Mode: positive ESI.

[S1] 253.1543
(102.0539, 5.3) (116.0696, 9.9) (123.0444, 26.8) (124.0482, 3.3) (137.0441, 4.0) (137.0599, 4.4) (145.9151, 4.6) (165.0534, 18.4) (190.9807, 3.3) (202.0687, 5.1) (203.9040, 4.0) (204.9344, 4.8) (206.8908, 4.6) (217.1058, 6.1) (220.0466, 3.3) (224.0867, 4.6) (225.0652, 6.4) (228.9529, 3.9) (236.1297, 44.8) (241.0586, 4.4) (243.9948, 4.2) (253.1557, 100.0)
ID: Ion formula C13H21N2O3+; adduct and structure open. A better scan would help confirm this. It comes off at 0.5 min.

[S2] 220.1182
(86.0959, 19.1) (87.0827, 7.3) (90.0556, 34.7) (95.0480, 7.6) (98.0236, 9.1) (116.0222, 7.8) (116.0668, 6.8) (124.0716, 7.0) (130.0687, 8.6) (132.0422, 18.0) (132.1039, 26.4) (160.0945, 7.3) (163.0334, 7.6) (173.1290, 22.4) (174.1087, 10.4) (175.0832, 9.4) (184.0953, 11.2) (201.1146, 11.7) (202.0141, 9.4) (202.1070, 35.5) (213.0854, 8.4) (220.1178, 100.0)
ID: Likely formula C9H17NO5 ([M+H]+, ion C9H18NO5+). It comes off at 0.5 min.

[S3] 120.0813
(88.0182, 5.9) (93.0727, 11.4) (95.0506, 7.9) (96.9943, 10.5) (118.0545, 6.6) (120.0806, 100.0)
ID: Ion formula C8H10N+; adduct and structure open. A better scan would help confirm this. It comes off at 0.6 min.

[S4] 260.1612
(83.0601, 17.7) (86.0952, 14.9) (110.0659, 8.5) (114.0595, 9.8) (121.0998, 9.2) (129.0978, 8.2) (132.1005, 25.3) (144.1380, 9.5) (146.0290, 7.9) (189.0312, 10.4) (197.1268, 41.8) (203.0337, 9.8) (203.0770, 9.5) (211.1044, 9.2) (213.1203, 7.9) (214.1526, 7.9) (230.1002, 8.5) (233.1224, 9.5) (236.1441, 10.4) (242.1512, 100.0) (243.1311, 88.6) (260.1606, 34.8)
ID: Tentative composition C11H22N3O4+. It comes off at 0.6 min.

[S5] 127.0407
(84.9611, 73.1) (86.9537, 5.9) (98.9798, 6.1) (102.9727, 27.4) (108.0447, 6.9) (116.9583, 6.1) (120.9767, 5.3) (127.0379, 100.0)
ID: Likely inorganic or metal-containing ion. Confidence 0.80. It comes off at 0.6 min.

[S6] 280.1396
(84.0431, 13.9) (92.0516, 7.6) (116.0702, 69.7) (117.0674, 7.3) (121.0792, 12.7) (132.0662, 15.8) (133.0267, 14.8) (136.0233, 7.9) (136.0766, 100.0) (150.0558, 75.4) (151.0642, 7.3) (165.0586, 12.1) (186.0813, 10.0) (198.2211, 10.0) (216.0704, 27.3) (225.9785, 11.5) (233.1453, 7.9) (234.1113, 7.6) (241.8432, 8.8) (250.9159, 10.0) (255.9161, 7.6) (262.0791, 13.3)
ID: Small ions: 132.0662 C5H10NO3+. It comes off at 0.6 min.

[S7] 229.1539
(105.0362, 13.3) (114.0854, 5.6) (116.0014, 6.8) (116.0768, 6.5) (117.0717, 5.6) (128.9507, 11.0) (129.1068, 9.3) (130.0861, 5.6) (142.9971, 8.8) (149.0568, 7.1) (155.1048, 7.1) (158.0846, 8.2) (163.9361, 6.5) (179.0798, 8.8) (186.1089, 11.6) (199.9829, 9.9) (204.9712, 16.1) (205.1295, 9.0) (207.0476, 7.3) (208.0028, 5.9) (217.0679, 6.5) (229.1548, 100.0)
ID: Tentative composition C11H21N2O3+. A better scan would help confirm this. It comes off at 0.7 min.

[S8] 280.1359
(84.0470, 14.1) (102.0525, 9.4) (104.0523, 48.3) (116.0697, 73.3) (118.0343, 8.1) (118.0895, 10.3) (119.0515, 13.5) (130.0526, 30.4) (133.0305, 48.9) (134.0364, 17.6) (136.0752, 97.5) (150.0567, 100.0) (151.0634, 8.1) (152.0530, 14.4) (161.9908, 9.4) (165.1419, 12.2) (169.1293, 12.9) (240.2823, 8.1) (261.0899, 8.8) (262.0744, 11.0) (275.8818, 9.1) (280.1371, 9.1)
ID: Unassigned. It comes off at 0.7 min.

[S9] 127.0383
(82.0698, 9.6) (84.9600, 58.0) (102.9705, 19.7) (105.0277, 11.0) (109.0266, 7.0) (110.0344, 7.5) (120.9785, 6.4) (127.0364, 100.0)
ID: Likely inorganic or metal-containing ion. A better scan would help confirm this. Confidence 0.78. It comes off at 0.7 min.

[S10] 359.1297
(83.0858, 100.0)(C6H11+) (84.0898, 10.6) (107.0865, 2.5) (116.0704, 4.9)(C5H10NO2+) (152.9603, 3.8) (155.9745, 2.5) (161.8781, 5.0) (180.0667, 24.8)(C9H10NO3+) (188.0965, 2.7) (197.0475, 3.6) (198.0800, 5.0)(C6H16NO4S+) (202.1060, 4.1) (215.1501, 2.7) (231.9816, 2.3) (237.9086, 3.5) (258.0638, 2.5) (270.9590, 3.0) (273.0052, 4.8) (274.0012, 2.3) (311.0444, 5.1) (352.0197, 2.9) (356.0869, 2.4)
ID: Tentative composition C12H27N2O6S2+. This ion alone may not settle the call. Confidence 0.56. It comes off at 0.8 min.

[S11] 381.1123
(83.0768, 4.1) (101.1162, 5.6) (119.9714, 5.5) (122.0933, 47.7)(C6H13NNa+) (140.1036, 3.9) (152.0462, 4.8) (163.1257, 4.3) (188.9859, 4.9)(C6H5O5S+) (189.0738, 3.7) (202.0486, 100.0) (203.0510, 3.7) (209.0665, 4.9)(C8H17O2S2+) (214.1140, 4.9) (219.0594, 5.3) (220.0607, 28.4) (236.0247, 5.8) (237.0841, 5.1) (237.1270, 3.7) (245.1624, 5.6) (338.0571, 4.8) (364.3031, 4.6) (379.2044, 5.6)
ID: Likely Cyclamate, O=S(=O)(O)NC1CCCCC1 (C6H13NO3S, [2M+Na]+). Likely class: Organic sulfuric acids and derivatives. This ion alone may not settle the call. Confidence 0.83. It comes off at 0.8 min.

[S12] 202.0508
(119.9660, 6.1) (121.8457, 4.4) (122.0945, 100.0)(C6H13NNa+) (129.9482, 6.1) (132.9493, 8.0) (140.1058, 33.3) (156.9825, 6.1) (160.9576, 5.5) (167.1090, 5.8) (181.0431, 7.8) (184.0061, 7.5) (196.9975, 8.0) (202.0517, 45.7)(precursor)
ID: Likely Cyclamate, O=S(=O)(O)NC1CCCCC1 (C6H13NO3S, [M+Na]+). Likely class: Organic sulfuric acids and derivatives. A better scan would help confirm this. Confidence 0.86. It comes off at 0.8 min.
Possible structures for C6H13NO3S [M+Na]+ (probability): Cyclamate, O=S(=O)(O)NC1CCCCC1 (0.86) | not listed (0.14)

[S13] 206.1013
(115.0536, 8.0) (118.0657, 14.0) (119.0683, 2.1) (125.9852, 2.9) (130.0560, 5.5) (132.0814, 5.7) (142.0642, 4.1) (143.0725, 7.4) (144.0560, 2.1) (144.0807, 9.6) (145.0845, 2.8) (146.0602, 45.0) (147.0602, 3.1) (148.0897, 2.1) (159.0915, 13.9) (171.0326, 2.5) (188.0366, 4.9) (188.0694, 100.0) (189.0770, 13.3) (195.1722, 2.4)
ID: Small ions: 144.0807 C10H10N+, 132.0814 C9H10N+, 118.0657 C8H8N+. It comes off at 0.9 min.

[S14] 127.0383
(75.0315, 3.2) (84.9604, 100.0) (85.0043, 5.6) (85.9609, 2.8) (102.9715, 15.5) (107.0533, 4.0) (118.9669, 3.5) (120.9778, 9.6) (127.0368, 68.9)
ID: Likely inorganic or metal-containing ion. Confidence 0.80. It comes off at 1.3 min.

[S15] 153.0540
(107.0493, 100.0)(C7H7O+) (108.0506, 14.8) (110.0855, 4.7) (128.0230, 7.3) (128.9769, 6.4) (142.9739, 6.4) (153.0573, 7.0)
ID: Likely formula C8H8O3 ([M+H]+, ion C8H9O3+). Confidence 0.78. It comes off at 1.4 min.

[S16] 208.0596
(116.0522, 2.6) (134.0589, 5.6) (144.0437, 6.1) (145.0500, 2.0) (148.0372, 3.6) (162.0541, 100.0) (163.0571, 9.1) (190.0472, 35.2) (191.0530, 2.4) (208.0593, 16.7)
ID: Tentative composition C10H10NO4+. A better scan would help confirm this. It comes off at 1.5 min.

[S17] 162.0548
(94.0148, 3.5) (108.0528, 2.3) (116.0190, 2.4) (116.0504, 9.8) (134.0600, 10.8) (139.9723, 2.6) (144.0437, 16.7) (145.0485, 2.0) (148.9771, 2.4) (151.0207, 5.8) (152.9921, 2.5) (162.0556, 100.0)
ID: Ion formula C9H8NO2+; adduct and structure open. A better scan would help confirm this. It comes off at 1.5 min.

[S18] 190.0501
(92.0509, 3.7) (116.0421, 5.1) (120.9597, 3.7) (131.0581, 4.2) (144.0406, 8.0) (144.0903, 3.3) (145.1061, 5.9) (148.0401, 3.8) (150.9523, 5.9) (162.0555, 100.0)(C9H8NO2+) (163.0524, 3.1) (164.0538, 5.5) (167.9754, 4.2) (169.9493, 5.9) (180.0950, 4.0) (190.0501, 24.3)(precursor)
ID: Likely formula C10H7NO3 ([M+H]+, ion C10H8NO3+). A better scan would help confirm this. Confidence 0.78. It comes off at 1.5 min.
Possible structures for C10H7NO3 [M+H]+ (probability): Kynurenic acid, O=C(O)c1cc(=O)c2ccccc2[nH]1 (0.13) | (8-hydroxyquinolin-2-yl) formate, O=COc1ccc2cccc(O)c2n1 (0.03) | not listed (0.84)

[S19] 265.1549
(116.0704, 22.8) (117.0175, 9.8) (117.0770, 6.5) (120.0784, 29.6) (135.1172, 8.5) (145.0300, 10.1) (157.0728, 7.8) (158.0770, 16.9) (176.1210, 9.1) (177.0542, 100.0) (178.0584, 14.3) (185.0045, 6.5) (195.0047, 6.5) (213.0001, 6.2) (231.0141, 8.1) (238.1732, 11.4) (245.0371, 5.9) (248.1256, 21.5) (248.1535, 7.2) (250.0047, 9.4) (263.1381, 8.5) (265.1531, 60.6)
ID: Small ions: 135.1172 C10H15+, 116.0704 C5H10NO2+. It comes off at 2.0 min.

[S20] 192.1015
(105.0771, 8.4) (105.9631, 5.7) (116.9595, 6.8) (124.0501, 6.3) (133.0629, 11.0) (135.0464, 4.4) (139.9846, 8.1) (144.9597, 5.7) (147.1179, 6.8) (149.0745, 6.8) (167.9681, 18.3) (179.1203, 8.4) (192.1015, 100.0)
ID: Tentative composition C11H14NO2+. A better scan would help confirm this. It comes off at 2.1 min.

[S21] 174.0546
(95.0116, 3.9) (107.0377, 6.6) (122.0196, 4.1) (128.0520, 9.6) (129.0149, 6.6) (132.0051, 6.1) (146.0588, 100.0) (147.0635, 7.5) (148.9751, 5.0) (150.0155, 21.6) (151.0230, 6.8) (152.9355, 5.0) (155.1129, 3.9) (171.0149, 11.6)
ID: Tentative composition C10H8NO2+. A better scan would help confirm this. It comes off at 2.2 min.

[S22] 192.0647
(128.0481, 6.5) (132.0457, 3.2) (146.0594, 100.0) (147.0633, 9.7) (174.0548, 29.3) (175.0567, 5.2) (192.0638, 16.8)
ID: Losses from the precursor: H2O to 174.0548, CH2O2 to 146.0594. It comes off at 2.2 min.

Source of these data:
Source: Homo sapiens
MS platform: impact
Study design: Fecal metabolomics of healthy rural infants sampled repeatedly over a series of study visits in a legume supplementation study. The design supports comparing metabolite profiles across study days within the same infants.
Run details: method: C18 reverse phase, ESI positive, Maxis Impact HD; time: day 2; material: feces; clinical group: healthy; extract: ethanol-water (9:1)
Data set: Malawi Legume Study
MassIVE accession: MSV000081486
